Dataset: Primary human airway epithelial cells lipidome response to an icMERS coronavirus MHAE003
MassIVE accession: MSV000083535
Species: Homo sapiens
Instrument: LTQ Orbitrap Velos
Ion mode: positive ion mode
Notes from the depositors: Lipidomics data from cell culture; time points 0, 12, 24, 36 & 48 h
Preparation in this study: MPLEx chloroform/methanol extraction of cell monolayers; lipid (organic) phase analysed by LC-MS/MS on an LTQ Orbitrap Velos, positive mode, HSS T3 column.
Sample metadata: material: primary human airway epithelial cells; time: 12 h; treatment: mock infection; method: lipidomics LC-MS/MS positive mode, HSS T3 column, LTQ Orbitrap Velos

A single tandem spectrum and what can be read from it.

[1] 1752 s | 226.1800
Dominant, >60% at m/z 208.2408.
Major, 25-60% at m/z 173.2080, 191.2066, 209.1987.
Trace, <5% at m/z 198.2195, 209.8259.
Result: The ion is C13H24NO2+. This scan alone may not settle the call. Much of the strong signal is not assigned to this ion.
